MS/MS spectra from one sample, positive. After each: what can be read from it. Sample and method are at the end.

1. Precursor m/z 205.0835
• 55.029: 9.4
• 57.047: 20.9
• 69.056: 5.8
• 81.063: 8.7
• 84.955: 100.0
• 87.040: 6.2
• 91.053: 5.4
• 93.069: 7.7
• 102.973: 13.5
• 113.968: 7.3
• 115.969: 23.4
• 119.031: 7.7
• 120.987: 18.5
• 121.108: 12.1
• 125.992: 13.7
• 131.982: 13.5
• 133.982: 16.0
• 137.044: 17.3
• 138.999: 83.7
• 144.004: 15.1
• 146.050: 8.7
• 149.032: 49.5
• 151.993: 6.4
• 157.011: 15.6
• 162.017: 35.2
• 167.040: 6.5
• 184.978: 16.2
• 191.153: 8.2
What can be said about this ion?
Tentative composition C12H13O3+. A better scan would help confirm this. Much of the strong signal is not assigned to this ion. Elutes at 9.2 min.

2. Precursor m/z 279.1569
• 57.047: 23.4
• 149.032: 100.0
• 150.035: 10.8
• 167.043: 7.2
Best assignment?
The ion is C16H23O4+. A better scan would help confirm this. Much of the strong signal is not assigned to this ion. Elutes at 9.1 min.

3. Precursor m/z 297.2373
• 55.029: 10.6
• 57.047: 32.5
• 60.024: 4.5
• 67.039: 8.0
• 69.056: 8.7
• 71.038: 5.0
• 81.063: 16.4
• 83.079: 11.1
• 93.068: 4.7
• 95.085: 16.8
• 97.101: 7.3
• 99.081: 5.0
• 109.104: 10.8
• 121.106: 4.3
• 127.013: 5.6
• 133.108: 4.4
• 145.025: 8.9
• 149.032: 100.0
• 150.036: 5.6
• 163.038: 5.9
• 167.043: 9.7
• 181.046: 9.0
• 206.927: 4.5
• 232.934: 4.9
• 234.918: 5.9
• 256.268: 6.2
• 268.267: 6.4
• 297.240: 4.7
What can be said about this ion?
By mass alone: 97.101 C7H13+, 55.029 C2H3N2+. Elutes at 9.2 min.

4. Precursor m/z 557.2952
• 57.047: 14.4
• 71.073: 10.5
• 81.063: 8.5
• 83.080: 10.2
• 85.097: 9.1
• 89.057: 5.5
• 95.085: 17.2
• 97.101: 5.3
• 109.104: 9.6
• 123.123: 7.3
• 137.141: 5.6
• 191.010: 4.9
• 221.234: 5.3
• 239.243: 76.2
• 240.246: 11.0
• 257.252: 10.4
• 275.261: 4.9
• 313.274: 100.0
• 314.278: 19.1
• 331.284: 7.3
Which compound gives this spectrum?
The ion is C25H49O11S+. A better scan would help confirm this. Elutes at 9.5 min.

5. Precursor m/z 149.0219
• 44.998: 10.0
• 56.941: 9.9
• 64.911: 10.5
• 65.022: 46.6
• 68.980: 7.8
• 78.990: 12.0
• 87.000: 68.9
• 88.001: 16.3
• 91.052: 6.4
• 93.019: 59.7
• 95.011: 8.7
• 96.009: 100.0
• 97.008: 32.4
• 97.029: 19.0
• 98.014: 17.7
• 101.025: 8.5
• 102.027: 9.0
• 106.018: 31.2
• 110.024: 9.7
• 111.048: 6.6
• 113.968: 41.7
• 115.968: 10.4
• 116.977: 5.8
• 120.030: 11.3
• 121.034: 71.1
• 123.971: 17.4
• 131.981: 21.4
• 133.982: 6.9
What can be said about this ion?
Tentative composition C8H5O3+. A better scan would help confirm this. Much of the strong signal is not assigned to this ion. Elutes at 9.2 min.

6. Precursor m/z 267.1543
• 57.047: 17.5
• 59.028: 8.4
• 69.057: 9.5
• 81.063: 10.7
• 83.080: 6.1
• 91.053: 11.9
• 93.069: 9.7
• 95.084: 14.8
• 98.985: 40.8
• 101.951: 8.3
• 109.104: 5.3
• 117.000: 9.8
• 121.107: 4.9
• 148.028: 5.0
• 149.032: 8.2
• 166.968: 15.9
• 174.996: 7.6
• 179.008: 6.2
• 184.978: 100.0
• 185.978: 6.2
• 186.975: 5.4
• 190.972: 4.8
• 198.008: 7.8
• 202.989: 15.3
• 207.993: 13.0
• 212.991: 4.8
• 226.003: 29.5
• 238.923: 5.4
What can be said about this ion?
Tentative composition C13H24NaO4+. Another ion of the same compound would help confirm this. Much of the strong signal is not assigned to this ion. Elutes at 8.7 min.

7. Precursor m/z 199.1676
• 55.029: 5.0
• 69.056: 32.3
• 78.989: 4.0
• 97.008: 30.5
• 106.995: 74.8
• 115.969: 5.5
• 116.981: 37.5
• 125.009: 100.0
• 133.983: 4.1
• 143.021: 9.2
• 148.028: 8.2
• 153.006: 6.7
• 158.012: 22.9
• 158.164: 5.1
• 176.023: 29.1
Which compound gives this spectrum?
Tentative composition C12H23O2+. A better scan would help confirm this. Much of the strong signal is not assigned to this ion. Elutes at 9.3 min.

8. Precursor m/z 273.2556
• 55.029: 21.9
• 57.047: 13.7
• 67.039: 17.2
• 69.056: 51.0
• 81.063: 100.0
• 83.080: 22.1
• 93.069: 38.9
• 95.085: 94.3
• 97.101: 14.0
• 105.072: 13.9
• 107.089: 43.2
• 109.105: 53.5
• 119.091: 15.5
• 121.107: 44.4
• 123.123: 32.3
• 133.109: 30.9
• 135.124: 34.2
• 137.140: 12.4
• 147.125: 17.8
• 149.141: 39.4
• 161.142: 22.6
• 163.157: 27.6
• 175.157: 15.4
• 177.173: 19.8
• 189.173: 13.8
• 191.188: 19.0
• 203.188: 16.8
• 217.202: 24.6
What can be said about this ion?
Tentative composition C20H33+. Much of the strong signal is not assigned to this ion. Elutes at 9.6 min.

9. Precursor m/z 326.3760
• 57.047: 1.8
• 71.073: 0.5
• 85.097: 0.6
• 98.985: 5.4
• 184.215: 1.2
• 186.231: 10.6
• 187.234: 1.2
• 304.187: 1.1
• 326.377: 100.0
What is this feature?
The ion is C22H48N+. A better scan would help confirm this. Elutes at 8.9 min.

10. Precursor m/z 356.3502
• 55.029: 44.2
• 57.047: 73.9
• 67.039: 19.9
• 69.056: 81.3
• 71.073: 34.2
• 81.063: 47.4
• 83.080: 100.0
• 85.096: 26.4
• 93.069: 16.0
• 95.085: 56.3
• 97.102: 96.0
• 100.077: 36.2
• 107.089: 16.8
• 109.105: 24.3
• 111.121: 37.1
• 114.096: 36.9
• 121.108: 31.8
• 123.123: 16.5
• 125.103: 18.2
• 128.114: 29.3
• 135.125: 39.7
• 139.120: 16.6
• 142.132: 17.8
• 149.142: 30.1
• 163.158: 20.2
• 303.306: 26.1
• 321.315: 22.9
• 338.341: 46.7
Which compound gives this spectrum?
Likely formula C22H45NO2 ([M+H]+, ion C22H46NO2+). Much of the strong signal is not assigned to this ion. Elutes at 9.7 min.

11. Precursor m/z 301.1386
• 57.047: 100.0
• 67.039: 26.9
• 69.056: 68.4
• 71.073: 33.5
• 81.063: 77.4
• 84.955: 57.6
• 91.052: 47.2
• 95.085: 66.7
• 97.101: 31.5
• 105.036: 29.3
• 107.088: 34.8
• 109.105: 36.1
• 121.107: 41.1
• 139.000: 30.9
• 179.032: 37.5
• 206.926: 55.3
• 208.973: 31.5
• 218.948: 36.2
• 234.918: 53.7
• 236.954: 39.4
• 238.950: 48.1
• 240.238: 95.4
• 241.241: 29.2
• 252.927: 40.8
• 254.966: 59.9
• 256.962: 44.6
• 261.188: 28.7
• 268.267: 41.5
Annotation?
Tentative composition C16H22NaO4+. A better scan would help confirm this. Much of the strong signal is not assigned to this ion. Elutes at 9.0 min.

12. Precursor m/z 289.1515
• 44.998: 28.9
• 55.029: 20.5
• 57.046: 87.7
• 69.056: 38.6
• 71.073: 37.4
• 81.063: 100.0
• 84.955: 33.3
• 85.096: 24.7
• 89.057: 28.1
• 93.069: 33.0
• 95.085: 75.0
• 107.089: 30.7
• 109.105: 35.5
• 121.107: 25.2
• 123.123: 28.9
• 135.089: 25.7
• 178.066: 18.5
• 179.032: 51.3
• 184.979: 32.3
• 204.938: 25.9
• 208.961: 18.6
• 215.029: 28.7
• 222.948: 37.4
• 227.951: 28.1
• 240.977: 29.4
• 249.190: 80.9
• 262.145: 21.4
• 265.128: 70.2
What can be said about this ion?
The ion is C12H27NaO4P+. Another ion of the same compound would help confirm this. Much of the strong signal is not assigned to this ion. Elutes at 8.5 min.

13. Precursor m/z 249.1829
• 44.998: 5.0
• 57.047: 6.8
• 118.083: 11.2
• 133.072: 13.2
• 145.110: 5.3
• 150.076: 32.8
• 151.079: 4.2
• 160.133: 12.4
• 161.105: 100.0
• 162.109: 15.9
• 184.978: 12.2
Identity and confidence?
Tentative composition C16H25O2+. A better scan would help confirm this. Much of the strong signal is not assigned to this ion. Elutes at 8.6 min.

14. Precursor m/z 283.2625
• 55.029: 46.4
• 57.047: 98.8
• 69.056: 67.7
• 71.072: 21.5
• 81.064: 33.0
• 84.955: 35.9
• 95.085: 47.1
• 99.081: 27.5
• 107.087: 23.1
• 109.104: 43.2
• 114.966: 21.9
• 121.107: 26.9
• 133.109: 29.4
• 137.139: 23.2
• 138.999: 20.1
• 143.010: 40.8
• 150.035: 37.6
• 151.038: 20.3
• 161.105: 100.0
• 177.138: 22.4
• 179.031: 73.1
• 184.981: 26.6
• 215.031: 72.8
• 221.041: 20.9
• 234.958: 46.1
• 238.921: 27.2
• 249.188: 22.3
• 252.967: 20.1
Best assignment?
Tentative composition C18H35O2+. Much of the strong signal is not assigned to this ion. Elutes at 9.0 min.

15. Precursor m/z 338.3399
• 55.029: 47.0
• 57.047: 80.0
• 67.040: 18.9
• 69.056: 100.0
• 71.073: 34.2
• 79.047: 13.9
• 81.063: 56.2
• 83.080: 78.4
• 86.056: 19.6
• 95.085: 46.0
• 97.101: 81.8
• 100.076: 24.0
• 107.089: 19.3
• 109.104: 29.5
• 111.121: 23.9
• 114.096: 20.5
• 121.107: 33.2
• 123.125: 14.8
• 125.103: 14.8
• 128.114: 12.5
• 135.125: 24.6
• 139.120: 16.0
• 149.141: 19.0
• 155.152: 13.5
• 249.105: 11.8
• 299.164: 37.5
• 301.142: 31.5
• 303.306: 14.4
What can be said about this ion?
Tentative composition C22H44NO+. Much of the strong signal is not assigned to this ion. Elutes at 9.7 min.

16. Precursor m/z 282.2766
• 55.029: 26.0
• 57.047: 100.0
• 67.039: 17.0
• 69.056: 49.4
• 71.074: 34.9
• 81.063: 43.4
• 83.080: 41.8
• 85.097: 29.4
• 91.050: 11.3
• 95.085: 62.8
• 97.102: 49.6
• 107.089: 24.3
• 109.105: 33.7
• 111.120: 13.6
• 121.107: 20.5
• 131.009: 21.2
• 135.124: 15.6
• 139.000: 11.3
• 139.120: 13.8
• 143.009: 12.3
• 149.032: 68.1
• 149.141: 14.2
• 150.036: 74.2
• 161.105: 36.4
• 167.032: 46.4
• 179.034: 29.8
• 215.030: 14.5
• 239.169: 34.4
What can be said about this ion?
Tentative composition C18H36NO+. A better scan would help confirm this. Much of the strong signal is not assigned to this ion. Elutes at 9.8 min.

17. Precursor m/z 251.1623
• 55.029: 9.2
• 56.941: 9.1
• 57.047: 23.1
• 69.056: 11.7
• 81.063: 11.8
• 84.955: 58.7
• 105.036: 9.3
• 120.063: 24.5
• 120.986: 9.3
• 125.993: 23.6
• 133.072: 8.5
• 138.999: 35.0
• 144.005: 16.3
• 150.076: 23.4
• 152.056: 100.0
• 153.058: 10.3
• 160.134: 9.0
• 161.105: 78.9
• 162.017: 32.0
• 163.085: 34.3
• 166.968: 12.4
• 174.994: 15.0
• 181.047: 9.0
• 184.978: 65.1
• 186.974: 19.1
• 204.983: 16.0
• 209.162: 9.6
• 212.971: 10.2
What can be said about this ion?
By mass alone: 160.134 C8H18NO2+. Elutes at 8.9 min.

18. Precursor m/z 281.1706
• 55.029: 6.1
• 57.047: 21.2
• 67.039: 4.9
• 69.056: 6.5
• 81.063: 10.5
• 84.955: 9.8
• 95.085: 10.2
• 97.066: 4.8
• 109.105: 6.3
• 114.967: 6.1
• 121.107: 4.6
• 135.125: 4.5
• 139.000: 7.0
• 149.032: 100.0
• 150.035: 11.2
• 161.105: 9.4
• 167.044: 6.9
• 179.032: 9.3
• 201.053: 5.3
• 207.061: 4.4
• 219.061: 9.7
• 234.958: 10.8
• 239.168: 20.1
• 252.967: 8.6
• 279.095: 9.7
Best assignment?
Tentative composition C14H26NaO4+. Another ion of the same compound would help confirm this. Much of the strong signal is not assigned to this ion. Elutes at 9.0 min.

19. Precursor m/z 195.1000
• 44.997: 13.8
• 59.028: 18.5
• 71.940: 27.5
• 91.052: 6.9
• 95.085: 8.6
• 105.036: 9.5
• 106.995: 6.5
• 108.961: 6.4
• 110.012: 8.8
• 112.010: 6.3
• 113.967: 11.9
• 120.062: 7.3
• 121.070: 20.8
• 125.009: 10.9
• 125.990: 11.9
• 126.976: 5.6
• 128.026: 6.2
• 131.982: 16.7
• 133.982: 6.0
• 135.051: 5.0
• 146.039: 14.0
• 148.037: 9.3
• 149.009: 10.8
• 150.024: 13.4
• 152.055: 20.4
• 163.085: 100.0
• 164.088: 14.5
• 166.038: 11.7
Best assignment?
The ion is C11H15O3+. A better scan would help confirm this. Much of the strong signal is not assigned to this ion. Elutes at 8.8 min.

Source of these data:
Sample origin: Taonia atomaria
Acquired on: LCMS-qTOF
Preparation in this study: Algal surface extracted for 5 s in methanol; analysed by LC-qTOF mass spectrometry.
Extract: methanol, 5 s surface dip
Material: algal surface extract
Dataset: Taonia atomaria EMPREINTES project
